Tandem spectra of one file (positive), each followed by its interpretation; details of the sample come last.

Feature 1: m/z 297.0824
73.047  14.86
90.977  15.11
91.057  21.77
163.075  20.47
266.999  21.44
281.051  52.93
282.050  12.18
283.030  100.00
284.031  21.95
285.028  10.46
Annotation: No formula scored well. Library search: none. Retention 4.7 min.

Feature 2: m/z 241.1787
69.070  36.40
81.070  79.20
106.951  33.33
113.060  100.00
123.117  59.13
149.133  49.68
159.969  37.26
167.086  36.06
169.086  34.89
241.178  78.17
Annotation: Low-mass fragments fit 149.133 C11H17+, 123.117 C9H15+, 81.070 C6H9+, 69.070 C5H9+. No formula scored well. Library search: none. Retention 4.7 min.

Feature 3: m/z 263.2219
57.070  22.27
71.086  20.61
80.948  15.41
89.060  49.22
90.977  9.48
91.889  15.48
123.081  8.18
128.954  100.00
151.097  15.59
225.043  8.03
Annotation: Low-mass fragments fit 89.060 C4H9O2+, 71.086 C5H11+, 57.070 C4H9+. No formula scored well. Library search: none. Retention 4.7 min.

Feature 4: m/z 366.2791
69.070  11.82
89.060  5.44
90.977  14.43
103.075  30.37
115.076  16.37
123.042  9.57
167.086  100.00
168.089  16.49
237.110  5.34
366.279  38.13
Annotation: Low-mass fragments fit 115.076 C6H11O2+, 89.060 C4H9O2+, 69.070 C5H9+. No formula scored well. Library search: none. Retention 4.7 min.

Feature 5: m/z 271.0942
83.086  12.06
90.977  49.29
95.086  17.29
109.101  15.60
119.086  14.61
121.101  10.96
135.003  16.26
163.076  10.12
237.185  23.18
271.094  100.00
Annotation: Ion C14H16NaO4+, likely [M+Na]+ of C14H16O4; structure open. Another ion of the same compound would help confirm this. Confidence 0.76. Retention 4.7 min.
Peaks:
  83.086: C6H11+
  95.086: C7H11+
  109.101: C8H13+
  119.086: C9H11+
  121.101: C9H13+
  163.076: C10H11O2+
  271.094: precursor

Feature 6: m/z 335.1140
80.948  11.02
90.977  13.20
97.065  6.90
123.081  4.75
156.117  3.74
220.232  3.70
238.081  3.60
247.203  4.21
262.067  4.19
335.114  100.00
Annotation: Low-mass fragments fit 123.081 C8H11O+. No formula scored well. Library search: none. Retention 4.8 min.

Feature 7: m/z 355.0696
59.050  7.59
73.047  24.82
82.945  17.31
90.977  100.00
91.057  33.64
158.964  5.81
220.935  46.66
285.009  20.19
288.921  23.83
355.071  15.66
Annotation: Reads as inorganic or metal-containing ion. Confidence 0.80. Retention 4.9 min.

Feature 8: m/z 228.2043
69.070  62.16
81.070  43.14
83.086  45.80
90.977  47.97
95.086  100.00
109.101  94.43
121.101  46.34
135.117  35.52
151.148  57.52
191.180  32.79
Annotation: Ion C14H27O2+, likely [M+H]+ of C14H26O2; structure open. What was isolated is the M+1 isotope of that ion. Confidence 0.92. Retention 4.9 min.

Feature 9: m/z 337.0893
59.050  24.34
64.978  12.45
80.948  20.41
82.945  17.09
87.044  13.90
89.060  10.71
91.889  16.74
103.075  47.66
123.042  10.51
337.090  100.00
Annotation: Low-mass fragments fit 89.060 C4H9O2+, 87.044 C4H7O2+, 59.050 C3H7O+. No formula scored well. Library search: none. Retention 5.0 min.

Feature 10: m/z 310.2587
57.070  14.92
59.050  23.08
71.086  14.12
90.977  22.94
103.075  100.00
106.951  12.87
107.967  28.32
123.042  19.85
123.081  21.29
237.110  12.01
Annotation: Ion C15H36NO5+, likely [M+NH4]+ of C15H32O5; structure open. Likely class: Organooxygen compounds. A better scan would help confirm this. Confidence 0.90. Retention 5.0 min.
Structure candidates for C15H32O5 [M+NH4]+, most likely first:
  CCCCOCCOCCOCOCCOCCCC (in silico): 0.17
  other: 0.83
Peaks:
  57.070: C4H9+
  59.050: C3H7O+
  71.086: C5H11+
  103.075: C5H11O2+
  123.081: C8H11O+

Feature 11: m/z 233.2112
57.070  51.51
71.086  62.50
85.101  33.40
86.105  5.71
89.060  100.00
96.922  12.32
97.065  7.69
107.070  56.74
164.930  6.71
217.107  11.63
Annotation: Tentatively 2-(2-nonoxyethoxy)ethanol, CCCCCCCCCOCCOCCO (C13H28O3, [M+H]+). Confidence 0.57. Retention 5.1 min.
Structure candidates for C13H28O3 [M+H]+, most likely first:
  2-(2-nonoxyethoxy)ethanol, CCCCCCCCCOCCOCCO: 0.57
  2-[2-(7-methyloctoxy)ethoxy]ethanol, CC(C)CCCCCCOCCOCCO: 0.04
  other: 0.39
Peaks:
  57.070: C4H9+
  71.086: C5H11+
  85.101: C6H13+
  97.065: C6H9O+
  107.070: C4H11O3+

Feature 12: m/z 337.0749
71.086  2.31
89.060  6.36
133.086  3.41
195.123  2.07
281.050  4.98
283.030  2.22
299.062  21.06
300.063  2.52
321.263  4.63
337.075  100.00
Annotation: Low-mass fragments fit 89.060 C4H9O2+, 71.086 C5H11+. No formula scored well. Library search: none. Retention 5.1 min.

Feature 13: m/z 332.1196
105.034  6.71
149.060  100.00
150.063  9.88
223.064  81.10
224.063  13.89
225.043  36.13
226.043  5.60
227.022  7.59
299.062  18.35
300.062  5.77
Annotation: Reads as siloxane background ion. Confidence 0.95. Retention 5.1 min.

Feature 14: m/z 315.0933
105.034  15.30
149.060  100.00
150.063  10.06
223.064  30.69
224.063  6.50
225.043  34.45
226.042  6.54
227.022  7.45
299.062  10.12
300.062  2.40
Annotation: Reads as siloxane background ion. Confidence 0.95. Retention 5.1 min.

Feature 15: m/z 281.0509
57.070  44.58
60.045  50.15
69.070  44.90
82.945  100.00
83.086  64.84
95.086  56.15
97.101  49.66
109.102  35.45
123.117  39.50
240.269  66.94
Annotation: Low-mass fragments fit 69.070 C5H9+, 60.045 C2H6NO+, 57.070 C4H9+. No formula scored well. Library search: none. Retention 5.1 min.

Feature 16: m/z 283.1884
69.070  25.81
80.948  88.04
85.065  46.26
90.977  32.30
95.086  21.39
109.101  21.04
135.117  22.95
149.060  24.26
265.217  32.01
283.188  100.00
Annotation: Best ion formula, uncertain: C14H28NaO4+. This spectrum alone may not be enough to confirm it. Confidence 0.66. Retention 5.1 min.
Peaks:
  69.070: C5H9+
  85.065: C5H9O+
  95.086: C7H11+
  109.101: C8H13+
  135.117: C10H15+
  283.188: precursor

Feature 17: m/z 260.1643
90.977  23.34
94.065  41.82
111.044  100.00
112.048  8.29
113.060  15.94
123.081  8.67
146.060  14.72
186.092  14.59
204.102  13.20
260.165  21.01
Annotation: Ion C16H22NO2+, likely [M+H]+ of C16H21NO2; structure open. Confidence 0.84. Retention 5.2 min.
Peaks:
  94.065: C6H8N+
  111.044: C6H7O2+
  113.060: C6H9O2+
  123.081: C8H11O+
  146.060: C9H8NO+
  186.092: C12H12NO+ (C4H10O lost)
  204.102: C12H14NO2+ (C4H8 lost)
  260.165: precursor

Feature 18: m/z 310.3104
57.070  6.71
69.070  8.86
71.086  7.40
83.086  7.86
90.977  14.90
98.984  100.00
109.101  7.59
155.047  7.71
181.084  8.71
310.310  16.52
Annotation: Best ion formula, uncertain: C20H40NO+. A better scan would help confirm this. Some main peaks are unassigned, so the spectrum may be mixed. Retention 5.3 min.

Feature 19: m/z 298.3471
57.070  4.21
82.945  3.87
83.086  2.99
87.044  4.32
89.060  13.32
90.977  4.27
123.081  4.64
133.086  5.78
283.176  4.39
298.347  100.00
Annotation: Best ion formula, uncertain: C20H44N+. Retention 5.3 min.

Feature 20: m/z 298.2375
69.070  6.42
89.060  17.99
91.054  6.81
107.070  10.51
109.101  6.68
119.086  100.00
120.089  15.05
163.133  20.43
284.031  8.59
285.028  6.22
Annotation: Ion C17H32NO3+, likely [M+NH4]+ of C17H28O3; structure open. Confidence 0.85. Retention 5.6 min.
Structure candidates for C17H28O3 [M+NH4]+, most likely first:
  CCCCOCCOCCOC(C)(C)c1ccccc1 (in silico): 0.14
  other: 0.86
Peaks:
  69.070: C5H9+
  91.054: C7H7+
  107.070: C4H11O3+
  109.101: C8H13+
  119.086: C9H11+
  163.133: C8H19O3+

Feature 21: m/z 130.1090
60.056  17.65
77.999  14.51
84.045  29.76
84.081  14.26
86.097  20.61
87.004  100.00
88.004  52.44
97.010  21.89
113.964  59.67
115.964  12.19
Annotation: Ion C4H12N5+, likely [M+H]+ of C4H11N5; structure open. Some main peaks are unassigned, so the spectrum may be mixed. Retention 5.6 min.

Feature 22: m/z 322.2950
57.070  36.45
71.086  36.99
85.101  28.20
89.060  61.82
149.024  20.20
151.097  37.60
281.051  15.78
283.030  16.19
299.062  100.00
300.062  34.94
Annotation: Low-mass fragments fit 89.060 C4H9O2+, 85.101 C6H13+, 71.086 C5H11+, 57.070 C4H9+. No formula scored well. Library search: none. Retention 5.8 min.

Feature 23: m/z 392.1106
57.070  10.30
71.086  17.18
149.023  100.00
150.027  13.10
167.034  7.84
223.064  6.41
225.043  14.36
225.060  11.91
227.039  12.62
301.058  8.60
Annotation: Low-mass fragments fit 71.086 C5H11+, 57.070 C4H9+. No formula scored well. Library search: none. Retention 5.8 min.

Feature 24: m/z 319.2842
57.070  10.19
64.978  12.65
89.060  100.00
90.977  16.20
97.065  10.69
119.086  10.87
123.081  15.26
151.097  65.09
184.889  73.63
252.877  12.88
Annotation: [M+H]+ of C18H38O4; a weak lead is Triethylene Glycol Monododecyl Ether, CCCCCCCCCCCCOCCOCCOCCO or something close to it. Likely class: Organooxygen compounds. Confidence 0.66. Retention 6.0 min.
Structure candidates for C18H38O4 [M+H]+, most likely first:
  Triethylene Glycol Monododecyl Ether, CCCCCCCCCCCCOCCOCCOCCO: 0.66
  other: 0.34
Peaks:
  57.070: C4H9+
  97.065: C6H9O+
  119.086: C9H11+
  123.081: C8H11O+
  151.097: C6H15O4+

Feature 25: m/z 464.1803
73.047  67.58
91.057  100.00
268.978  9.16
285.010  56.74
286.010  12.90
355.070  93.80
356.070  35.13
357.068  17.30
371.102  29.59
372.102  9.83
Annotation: Reads as siloxane background ion. Confidence 0.95. Retention 6.1 min.

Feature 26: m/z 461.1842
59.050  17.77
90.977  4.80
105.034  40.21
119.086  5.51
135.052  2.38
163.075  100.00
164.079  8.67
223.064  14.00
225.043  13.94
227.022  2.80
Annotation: Low-mass fragments fit 119.086 C9H11+, 59.050 C3H7O+. No formula scored well. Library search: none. Retention 6.3 min.

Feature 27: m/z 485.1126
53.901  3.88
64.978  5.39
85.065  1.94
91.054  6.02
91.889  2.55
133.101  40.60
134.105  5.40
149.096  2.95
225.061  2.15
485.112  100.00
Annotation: Best ion formula, uncertain: C23H21F3N2NaO3S+. Another ion of the same compound would help confirm this. Confidence 0.82. Retention 6.4 min.
Peaks:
  85.065: C5H9O+
  91.054: C7H7+
  133.101: C10H13+
  149.096: C10H13O+
  225.061: C9H9F3N2Na+
  485.112: precursor

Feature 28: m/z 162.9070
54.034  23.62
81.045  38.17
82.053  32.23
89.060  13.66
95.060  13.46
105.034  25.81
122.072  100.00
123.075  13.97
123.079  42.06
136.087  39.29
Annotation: No formula scored well. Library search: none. Retention 6.7 min.

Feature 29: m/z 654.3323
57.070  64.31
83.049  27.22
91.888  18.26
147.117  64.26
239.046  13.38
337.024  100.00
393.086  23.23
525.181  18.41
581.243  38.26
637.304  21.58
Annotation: Ion C33H54NO8P2+, likely [M+NH4]+ of C33H50O8P2; structure open. Confidence 0.74. Retention 6.7 min.
Structure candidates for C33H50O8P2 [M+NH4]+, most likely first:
  CC(C)(C)c1ccc(OP2(=O)OCC3(CO2)COP(=O)(Oc2ccc(C(C)(C)C)cc2C(C)(C)C)OC3)c(C(C)(C)C)c1: 0.39
  other: 0.61
Peaks:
  57.070: C4H9+
  83.049: C5H7O+
  147.117: C11H15+
  239.046: C11H12O4P+
  337.024: C11H15O8P2+
  393.086: C15H23O8P2+
  525.181: C25H35O8P2+
  581.243: C29H43O8P2+ (C4H11N lost)
  637.304: C33H51O8P2+ (NH3 lost)

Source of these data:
Sample metadata: blank or medium control
Repository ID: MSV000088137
